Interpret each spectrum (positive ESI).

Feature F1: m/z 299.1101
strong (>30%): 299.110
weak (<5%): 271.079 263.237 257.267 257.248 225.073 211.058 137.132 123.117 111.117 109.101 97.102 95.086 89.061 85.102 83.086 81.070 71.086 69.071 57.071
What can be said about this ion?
Tentatively Triethyl citrate, CCOC(=O)CC(O)(CC(=O)OCC)C(=O)OCC or a related isomer (C12H20O7, [M+Na]+). (p = 0.63). It comes off at 3683 s.
Peak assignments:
57.071: C4H9+
69.071: C5H9+
71.086: C5H11+
81.070: C6H9+
83.086: C6H11+
85.102: C6H13+
89.061: C4H9O2+
95.086: C7H11+
97.102: C7H13+
109.101: C8H13+
111.117: C8H15+
123.117: C9H15+
137.132: C10H17+
211.058: C8H12NaO5+
225.073: C9H14NaO5+
271.079: C10H16NaO7+
299.110: C12H20NaO7+ precursor
Structure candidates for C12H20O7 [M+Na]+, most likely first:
Triethyl citrate, CCOC(=O)CC(O)(CC(=O)OCC)C(=O)OCC, p=43%
other, p=57%

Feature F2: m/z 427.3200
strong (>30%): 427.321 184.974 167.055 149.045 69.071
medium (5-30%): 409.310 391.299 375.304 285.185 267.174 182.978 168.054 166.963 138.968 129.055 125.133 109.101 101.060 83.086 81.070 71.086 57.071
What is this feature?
Best ion formula, uncertain: C28H43O3+. Some main peaks are unassigned, so the spectrum may be mixed. It comes off at 3691 s.

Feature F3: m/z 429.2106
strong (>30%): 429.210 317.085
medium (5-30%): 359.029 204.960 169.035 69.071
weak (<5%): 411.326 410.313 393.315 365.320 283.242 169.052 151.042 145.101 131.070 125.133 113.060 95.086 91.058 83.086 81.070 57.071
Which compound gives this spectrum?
Likely formula C20H38O4S2 ([M+Na]+, ion C20H38NaO4S2+). This ion alone may not settle the call. (p = 0.80). It comes off at 3696 s.
Peak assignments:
57.071: C4H9+
69.071: C5H9+
81.070: C6H9+
83.086: C6H11+
91.058: C4H11S+
95.086: C7H11+
113.060: C6H9O2+
125.133: C9H17+
131.070: C6H11O3+
145.101: C11H13+
169.035: C5H13O2S2+
204.960: C4H6NaO4S2+
317.085: C12H22NaO4S2+
429.210: C20H38NaO4S2+ precursor

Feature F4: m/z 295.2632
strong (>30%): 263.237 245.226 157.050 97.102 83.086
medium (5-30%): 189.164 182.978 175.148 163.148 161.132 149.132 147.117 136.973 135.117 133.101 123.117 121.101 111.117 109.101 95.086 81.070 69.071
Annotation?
Likely formula C19H34O2 ([M+H]+, ion C19H35O2+). (p = 0.82). It comes off at 3699 s.
Peak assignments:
69.071: C5H9+
81.070: C6H9+
83.086: C6H11+
95.086: C7H11+
97.102: C7H13+
109.101: C8H13+
111.117: C8H15+
121.101: C9H13+
123.117: C9H15+
133.101: C10H13+
135.117: C10H15+
147.117: C11H15+
149.132: C11H17+
161.132: C12H17+
163.148: C12H19+
245.226: C18H29+
263.237: C18H31O+

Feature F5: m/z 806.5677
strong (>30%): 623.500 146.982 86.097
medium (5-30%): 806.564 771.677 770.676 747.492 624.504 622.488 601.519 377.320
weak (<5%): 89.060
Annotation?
Best ion formula, uncertain: C44H82NNaO8P+. Likely class: Glycerophospholipids. (p = 0.63). It comes off at 3685 s.
Peak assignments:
86.097: C5H12N+
146.982: C2H5NaO4P+
377.320: C28H41+
806.564: C44H82NNaO8P+ precursor

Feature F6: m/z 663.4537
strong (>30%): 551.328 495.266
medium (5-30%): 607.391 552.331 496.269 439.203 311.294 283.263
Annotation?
Likely Tris(2,4-di-tert-butylphenyl)phosphate, CC(C)(C)c1ccc(OP(=O)(Oc2ccc(C(C)(C)C)cc2C(C)(C)C)Oc2ccc(C(C)(C)C)cc2C(C)(C)C)c(C(C)(C)C)c1 or a close isomer (C42H63O4P, [M+H]+). Likely class: Organic phosphoric acids and derivatives. (p = 0.73). It comes off at 3671 s.
Peak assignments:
439.203: C26H32O4P+
495.266: C30H40O4P+
551.328: C34H48O4P+
607.391: C38H56O4P+
Structure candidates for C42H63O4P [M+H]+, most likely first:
Tris(2,4-di-tert-butylphenyl)phosphate, CC(C)(C)c1ccc(OP(=O)(Oc2ccc(C(C)(C)C)cc2C(C)(C)C)Oc2ccc(C(C)(C)C)cc2C(C)(C)C)c(C(C)(C)C)c1, p=41%
other, p=59%

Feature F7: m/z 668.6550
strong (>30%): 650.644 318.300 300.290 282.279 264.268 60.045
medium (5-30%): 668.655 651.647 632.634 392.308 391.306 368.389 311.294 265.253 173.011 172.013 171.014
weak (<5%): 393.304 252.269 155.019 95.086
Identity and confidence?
Tentatively the lipid Cer 42:0;O3 (C42H85NO4, [M+H]+). (p = 0.53). It comes off at 3675 s.
Peak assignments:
60.045: C2H6NO+
95.086: C7H11+
252.269: C17H34N+
264.268: C18H34N+
265.253: C18H33O+
282.279: C18H36NO+
300.290: C18H38NO2+
311.294: C20H39O2+
318.300: C18H40NO3+
368.389: C24H50NO+
632.634: C42H82NO2+
650.644: C42H84NO3+
668.655: C42H86NO4+ precursor

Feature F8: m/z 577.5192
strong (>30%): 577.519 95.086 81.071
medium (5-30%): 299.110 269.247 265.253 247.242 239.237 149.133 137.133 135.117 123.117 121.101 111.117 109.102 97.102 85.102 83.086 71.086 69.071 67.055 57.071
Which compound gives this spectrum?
Best ion formula, uncertain: C37H69O4+. It comes off at 3683 s.
Peak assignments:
57.071: C4H9+
67.055: C5H7+
69.071: C5H9+
71.086: C5H11+
81.071: C6H9+
83.086: C6H11+
85.102: C6H13+
95.086: C7H11+
97.102: C7H13+
109.102: C8H13+
111.117: C8H15+
121.101: C9H13+
123.117: C9H15+
135.117: C10H15+
137.133: C10H17+
149.133: C11H17+
239.237: C16H31O+
247.242: C18H31+
265.253: C18H33O+
577.519: C37H69O4+ precursor

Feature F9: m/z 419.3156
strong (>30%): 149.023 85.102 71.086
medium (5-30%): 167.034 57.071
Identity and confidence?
Likely formula C26H42O4 ([M+H]+, ion C26H43O4+). (p = 0.98). It comes off at 3828 s.
Peak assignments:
57.071: C4H9+
71.086: C5H11+
85.102: C6H13+
149.023: C8H5O3+
167.034: C8H7O4+
Structure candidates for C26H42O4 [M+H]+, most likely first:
Diisononyl phthalate, CC(C)CCCCCCOC(=O)c1ccccc1C(=O)OCCCCCCC(C)C, p=30%
Bis(3,5,5-trimethylhexyl) phthalate, CC(CCOC(=O)c1ccccc1C(=O)OCCC(C)CC(C)(C)C)CC(C)(C)C, p=5%
bis(2,4-dimethylheptyl) benzene-1,2-dicarboxylate, CCCC(C)CC(C)COC(=O)c1ccccc1C(=O)OCC(C)CC(C)CCC, p=3%
other, p=62%

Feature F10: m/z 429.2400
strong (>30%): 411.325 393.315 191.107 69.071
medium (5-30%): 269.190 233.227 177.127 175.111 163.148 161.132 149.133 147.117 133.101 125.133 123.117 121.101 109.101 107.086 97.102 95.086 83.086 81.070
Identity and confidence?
Fragments with one fitting formula: 163.148 C12H19+, 161.132 C12H17+, 149.133 C11H17+, 147.117 C11H15+, 133.101 C10H13+, 125.133 C9H17+, 123.117 C9H15+, 121.101 C9H13+, 109.101 C8H13+, 107.086 C8H11+, 97.102 C7H13+, 95.086 C7H11+, 83.086 C6H11+, 81.070 C6H9+, 69.071 C5H9+. It comes off at 3747 s.

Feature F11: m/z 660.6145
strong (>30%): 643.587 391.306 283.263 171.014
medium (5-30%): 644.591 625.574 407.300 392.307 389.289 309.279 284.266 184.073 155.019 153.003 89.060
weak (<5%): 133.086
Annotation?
Best ion formula, uncertain: C39H82NO6+. (p = 0.53). It comes off at 3694 s.
Peak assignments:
283.263: C18H35O2+
309.279: C20H37O2+
391.306: C21H43O6+
643.587: C39H79O6+

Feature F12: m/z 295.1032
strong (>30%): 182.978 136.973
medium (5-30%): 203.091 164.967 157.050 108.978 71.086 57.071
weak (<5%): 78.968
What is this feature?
Likely formula C12H22O4S2 ([M+H]+, ion C12H23O4S2+). Likely class: Carboxylic acids and derivatives. (p = 0.79). It comes off at 3671 s.
Peak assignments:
57.071: C4H9+
71.086: C5H11+
78.968: CH3S2+
108.978: C2H5OS2+
136.973: C3H5O2S2+
157.050: C7H9O4+
164.967: C4H5O3S2+
182.978: C4H7O4S2+

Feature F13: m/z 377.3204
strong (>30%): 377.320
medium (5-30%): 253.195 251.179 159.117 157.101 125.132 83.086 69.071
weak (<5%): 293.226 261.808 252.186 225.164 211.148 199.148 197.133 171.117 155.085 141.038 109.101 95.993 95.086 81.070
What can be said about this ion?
Likely formula C28H44O2 ([M+H-2H2O]+, ion C28H41+). (p = 0.79). It comes off at 3727 s.
Peak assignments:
69.071: C5H9+
81.070: C6H9+
83.086: C6H11+
95.086: C7H11+
109.101: C8H13+
125.132: C9H17+
155.085: C12H11+
157.101: C12H13+
159.117: C12H15+
171.117: C13H15+
197.133: C15H17+
199.148: C15H19+
211.148: C16H19+
225.164: C17H21+
253.195: C19H25+
377.320: C28H41+ precursor
Structure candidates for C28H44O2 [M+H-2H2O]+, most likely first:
5,6-Epoxyergosterol, CC(C)C(C)C=CC(C)C1CCC2C3=CC4OC45CC(O)CCC5(C)C3CCC21C, p=14%
CC(C)C(C)C=CC(C)C1CCC2C3=CCC4(O)CC(O)CCC4(C)C3=CCC21C (in silico), p=4%
CC(C)C(C)C=CC(C)C1CCC2C3=CC(O)C4=CC(O)CCC4(C)C3CCC21C (in silico), p=4%
other, p=78%

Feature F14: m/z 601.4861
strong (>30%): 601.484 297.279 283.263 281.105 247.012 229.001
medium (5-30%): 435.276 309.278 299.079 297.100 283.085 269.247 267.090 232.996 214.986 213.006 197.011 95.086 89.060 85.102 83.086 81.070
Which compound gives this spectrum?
Fragments with one fitting formula: 95.086 C7H11+, 89.060 C4H9O2+, 85.102 C6H13+, 83.086 C6H11+, 81.070 C6H9+. It comes off at 3692 s.

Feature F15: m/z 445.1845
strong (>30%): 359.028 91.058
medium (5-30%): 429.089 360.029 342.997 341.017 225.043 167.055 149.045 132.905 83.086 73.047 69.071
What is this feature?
Reads as siloxane background ion. (p = 0.95). It comes off at 3683 s.

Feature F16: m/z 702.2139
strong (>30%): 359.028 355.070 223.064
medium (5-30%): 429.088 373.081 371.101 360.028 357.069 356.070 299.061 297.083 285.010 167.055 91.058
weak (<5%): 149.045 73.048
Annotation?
Reads as siloxane background ion. (p = 0.95). It comes off at 3830 s.

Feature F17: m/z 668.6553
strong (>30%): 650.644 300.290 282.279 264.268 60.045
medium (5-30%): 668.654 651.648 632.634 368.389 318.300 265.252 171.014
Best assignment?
Ion formula C42H86NO4+; adduct and structure open. (p = 1.00). It comes off at 3786 s.
Peak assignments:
60.045: C2H6NO+
264.268: C18H34N+
265.252: C18H33O+
282.279: C18H36NO+
300.290: C18H38NO2+
368.389: C24H50NO+
632.634: C42H82NO2+
668.654: C42H86NO4+ precursor

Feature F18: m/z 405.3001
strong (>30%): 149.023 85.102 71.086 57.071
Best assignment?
Likely formula C25H40O4 ([M+H]+, ion C25H41O4+). Likely class: Benzene and substituted derivatives. (p = 0.97). It comes off at 3810 s.
Peak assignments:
57.071: C4H9+
71.086: C5H11+
85.102: C6H13+
149.023: C8H5O3+
Structure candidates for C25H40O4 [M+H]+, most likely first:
1-O-heptyl 2-O-(8-methylnonyl) benzene-1,2-dicarboxylate, CCCCCCCOC(=O)c1ccccc1C(=O)OCCCCCCCC(C)C, p=20%
CC(C)CCCCCCCOC(=O)c1ccccc1C(=O)OCCCCC(C)C (in silico), p=10%
CC(C)CCCCCCOC(=O)c1ccccc1C(=O)OCCCCCC(C)C, p=5%
CCCCCCCCCCOC(=O)c1ccccc1C(=O)OC(C(C)C)C(C)C, p=4%
other, p=61%

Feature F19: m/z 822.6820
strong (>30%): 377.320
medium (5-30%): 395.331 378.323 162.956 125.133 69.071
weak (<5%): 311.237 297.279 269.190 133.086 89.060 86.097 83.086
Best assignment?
Fragments with one fitting formula: 125.133 C9H17+, 69.071 C5H9+. It comes off at 3690 s.

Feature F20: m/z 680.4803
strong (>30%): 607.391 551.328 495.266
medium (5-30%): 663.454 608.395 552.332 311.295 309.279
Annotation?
Tentatively Tris(2,4-di-tert-butylphenyl)phosphate, CC(C)(C)c1ccc(OP(=O)(Oc2ccc(C(C)(C)C)cc2C(C)(C)C)Oc2ccc(C(C)(C)C)cc2C(C)(C)C)c(C(C)(C)C)c1 (C42H63O4P, [M+NH4]+). Likely class: Organic phosphoric acids and derivatives. (p = 0.51). It comes off at 3673 s.
Peak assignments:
495.266: C30H40O4P+
551.328: C34H48O4P+
607.391: C38H56O4P+
663.454: C42H64O4P+
Structure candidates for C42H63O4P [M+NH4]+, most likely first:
Tris(2,4-di-tert-butylphenyl)phosphate, CC(C)(C)c1ccc(OP(=O)(Oc2ccc(C(C)(C)C)cc2C(C)(C)C)Oc2ccc(C(C)(C)C)cc2C(C)(C)C)c(C(C)(C)C)c1, p=51%
other, p=49%

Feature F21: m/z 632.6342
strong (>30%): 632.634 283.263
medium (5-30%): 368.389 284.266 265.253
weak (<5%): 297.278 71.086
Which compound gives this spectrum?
Best ion formula, uncertain: C42H82NO2+. The call may need more than this one scan. (p = 0.60). It comes off at 3701 s.
Peak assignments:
71.086: C5H11+
265.253: C18H33O+
283.263: C18H35O2+
368.389: C24H50NO+
632.634: C42H82NO2+ precursor

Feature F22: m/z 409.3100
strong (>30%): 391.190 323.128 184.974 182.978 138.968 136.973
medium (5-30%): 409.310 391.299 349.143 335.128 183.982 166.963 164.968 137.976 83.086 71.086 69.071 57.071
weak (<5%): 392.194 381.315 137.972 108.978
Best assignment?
Ion formula C28H41O2+; adduct and structure open. A better scan would help confirm this. Some main peaks are unassigned, so the spectrum may be mixed. It comes off at 3676 s.

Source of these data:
Species: Aspergillus nidulans
MS platform: Q Exactive
Preparation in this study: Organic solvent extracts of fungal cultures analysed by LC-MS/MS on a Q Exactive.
This injection: extract: organic solvent extract; strain: FGSC A4; genotype: wild type
Dataset: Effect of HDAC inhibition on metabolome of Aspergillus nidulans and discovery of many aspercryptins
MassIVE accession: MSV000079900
